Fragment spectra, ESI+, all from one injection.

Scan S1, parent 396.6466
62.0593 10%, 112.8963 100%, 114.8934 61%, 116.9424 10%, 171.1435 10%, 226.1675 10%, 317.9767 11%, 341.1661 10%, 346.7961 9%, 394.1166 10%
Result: Likely inorganic or metal-containing ion. A better scan would help confirm this. Confidence 0.78. Retention time: 16 s. CE 35.

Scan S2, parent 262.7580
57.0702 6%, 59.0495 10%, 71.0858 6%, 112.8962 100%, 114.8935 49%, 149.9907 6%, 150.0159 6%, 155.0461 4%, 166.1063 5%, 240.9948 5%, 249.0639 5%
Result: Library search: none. No confident formula. Retention time: 13 s. CE 35.

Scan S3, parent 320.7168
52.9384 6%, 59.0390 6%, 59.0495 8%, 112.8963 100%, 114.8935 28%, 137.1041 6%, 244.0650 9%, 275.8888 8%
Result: Likely inorganic or metal-containing ion. A better scan would help confirm this. Confidence 0.78. Retention time: 15 s. CE 35.

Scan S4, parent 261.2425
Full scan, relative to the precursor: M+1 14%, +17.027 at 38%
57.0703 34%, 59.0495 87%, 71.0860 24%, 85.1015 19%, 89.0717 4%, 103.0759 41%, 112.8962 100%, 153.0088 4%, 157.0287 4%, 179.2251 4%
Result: C15H33O3+; most likely C15H32O3 as [M+H]+. No structure assigned. Class: Organooxygen compounds. Confidence 0.96. Retention time: 12 s. CE 35.
Chance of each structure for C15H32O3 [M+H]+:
1-[2-(2-methoxyethoxy)ethoxy]decane, CCCCCCCCCCOCCOCCOC: 0.45
none of these: 0.55

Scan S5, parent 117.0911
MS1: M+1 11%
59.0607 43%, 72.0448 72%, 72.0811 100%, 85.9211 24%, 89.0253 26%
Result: Composition C6H13O2+; not identified further. May be an in-source fragment. Some main peaks are unassigned, so the spectrum may be mixed. Retention time: 15 s. CE 35.

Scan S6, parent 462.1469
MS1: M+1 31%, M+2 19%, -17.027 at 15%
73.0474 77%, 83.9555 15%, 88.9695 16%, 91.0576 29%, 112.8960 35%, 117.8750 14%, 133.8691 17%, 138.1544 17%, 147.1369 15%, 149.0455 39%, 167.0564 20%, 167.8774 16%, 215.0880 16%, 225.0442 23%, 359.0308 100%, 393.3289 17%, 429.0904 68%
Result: Likely siloxane background ion. Confidence 0.95. Retention time: 14 s. CE 35.

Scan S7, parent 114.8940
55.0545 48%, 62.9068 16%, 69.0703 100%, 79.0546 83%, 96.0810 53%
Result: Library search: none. No confident formula. Retention time: 16 s. CE 35.

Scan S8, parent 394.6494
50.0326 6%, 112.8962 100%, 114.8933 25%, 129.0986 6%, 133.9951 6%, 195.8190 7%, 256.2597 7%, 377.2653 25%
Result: Likely inorganic or metal-containing ion. A better scan would help confirm this. Confidence 0.78. Retention time: 16 s. CE 35.

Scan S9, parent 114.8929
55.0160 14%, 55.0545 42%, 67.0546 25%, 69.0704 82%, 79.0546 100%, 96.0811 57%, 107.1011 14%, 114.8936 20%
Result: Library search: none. No confident formula. Retention time: 13 s. CE 35.

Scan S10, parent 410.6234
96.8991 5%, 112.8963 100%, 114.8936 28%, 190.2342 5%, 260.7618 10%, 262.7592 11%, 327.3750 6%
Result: Likely inorganic or metal-containing ion. A better scan would help confirm this. Confidence 0.78. Retention time: 15 s. CE 35.

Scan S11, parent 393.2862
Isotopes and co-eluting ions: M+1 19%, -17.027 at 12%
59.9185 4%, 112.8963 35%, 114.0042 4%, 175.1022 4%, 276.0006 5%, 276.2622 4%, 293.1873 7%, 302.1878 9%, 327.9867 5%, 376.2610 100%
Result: Composition C21H37N4O3+; not identified further. A better scan would help confirm this. Confidence 0.92. Retention time: 13 s. CE 35.

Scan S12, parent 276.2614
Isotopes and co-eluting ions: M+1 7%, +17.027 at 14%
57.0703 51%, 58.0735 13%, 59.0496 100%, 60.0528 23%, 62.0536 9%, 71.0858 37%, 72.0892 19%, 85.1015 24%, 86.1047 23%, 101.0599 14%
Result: C16H35O3+; most likely C16H34O3 as [M+H]+. No structure assigned. What was isolated is the M+1 isotope of that ion. Confidence 0.92. Retention time: 12 s. CE 35.

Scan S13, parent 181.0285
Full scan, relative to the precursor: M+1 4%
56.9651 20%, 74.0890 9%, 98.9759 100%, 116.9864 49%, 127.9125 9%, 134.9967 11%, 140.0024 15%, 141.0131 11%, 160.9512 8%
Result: Likely inorganic or metal-containing ion. Confidence 0.80. Retention time: 15 s. CE 35.

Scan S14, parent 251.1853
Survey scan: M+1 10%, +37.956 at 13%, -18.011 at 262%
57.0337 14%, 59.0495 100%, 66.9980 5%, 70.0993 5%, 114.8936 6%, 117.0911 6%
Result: Tentatively Tetrapropylene glycol, CC(O)COC(C)COC(C)COC(C)CO or a related isomer (C12H26O5, [M+H]+). Confidence 0.51. Retention time: 13 s. CE 35.
Chance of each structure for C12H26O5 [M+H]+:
Tetrapropylene glycol, CC(O)COC(C)COC(C)COC(C)CO: 0.32
CC(O)COCC(C)OC(C)COCC(C)O: 0.07
1-[2-[2-(2-hydroxypropoxy)propoxy]propoxy]propan-2-ol, CC(O)COCC(C)OCC(C)OCC(C)O: 0.06
3-[3-[3-(3-hydroxypropoxy)propoxy]propoxy]propan-1-ol, OCCCOCCCOCCCOCCCO: 0.04
none of these: 0.51

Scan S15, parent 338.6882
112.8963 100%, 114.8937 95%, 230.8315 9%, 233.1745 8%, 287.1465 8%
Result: Likely inorganic or metal-containing ion. Confidence 0.65. Retention time: 15 s. CE 35.

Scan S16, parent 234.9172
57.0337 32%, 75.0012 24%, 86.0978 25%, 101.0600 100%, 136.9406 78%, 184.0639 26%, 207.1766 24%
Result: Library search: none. No confident formula. Losses from the precursor: H3PO4 to 136.9406. The spectrum may be mixed. Retention time: 15 s. CE 35.

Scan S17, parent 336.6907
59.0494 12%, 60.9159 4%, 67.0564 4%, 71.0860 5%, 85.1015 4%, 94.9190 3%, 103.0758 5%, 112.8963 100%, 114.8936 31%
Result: Likely inorganic or metal-containing ion. Confidence 0.80. Retention time: 13 s. CE 35.

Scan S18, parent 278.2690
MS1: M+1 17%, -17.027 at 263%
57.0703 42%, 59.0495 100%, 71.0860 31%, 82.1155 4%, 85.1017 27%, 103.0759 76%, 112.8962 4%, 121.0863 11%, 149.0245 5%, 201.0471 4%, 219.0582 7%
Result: Tentatively 1-[2-(2-methoxyethoxy)ethoxy]decane, CCCCCCCCCCOCCOCCOC or a related isomer (C15H32O3, [M+NH4]+). Class: Organooxygen compounds. Confidence 0.52. Retention time: 12 s. CE 35.
Chance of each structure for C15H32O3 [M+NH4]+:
1-[2-(2-methoxyethoxy)ethoxy]decane, CCCCCCCCCCOCCOCCOC: 0.52
2-(1-decoxypropan-2-yloxy)ethanol, CCCCCCCCCCOCC(C)OCCO: 0.04
none of these: 0.44

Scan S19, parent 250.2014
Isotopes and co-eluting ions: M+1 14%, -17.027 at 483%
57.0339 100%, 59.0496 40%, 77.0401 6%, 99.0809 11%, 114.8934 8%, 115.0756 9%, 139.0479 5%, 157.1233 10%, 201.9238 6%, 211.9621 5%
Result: Best ion formula, uncertain: C12H28NO4+. Confidence 0.67. Retention time: 14 s. CE 35.
Chance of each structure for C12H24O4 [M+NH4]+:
C=CCOCC(C)OCC(C)OCC(C)O: 0.31
2-[2-(2-prop-2-enoxypropoxy)propoxy]propan-1-ol, C=CCOC(C)COC(C)COC(C)CO: 0.05
none of these: 0.64

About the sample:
Species: Vibrio cholerae
Acquired on: Thermo Fusion Orbitrap
Study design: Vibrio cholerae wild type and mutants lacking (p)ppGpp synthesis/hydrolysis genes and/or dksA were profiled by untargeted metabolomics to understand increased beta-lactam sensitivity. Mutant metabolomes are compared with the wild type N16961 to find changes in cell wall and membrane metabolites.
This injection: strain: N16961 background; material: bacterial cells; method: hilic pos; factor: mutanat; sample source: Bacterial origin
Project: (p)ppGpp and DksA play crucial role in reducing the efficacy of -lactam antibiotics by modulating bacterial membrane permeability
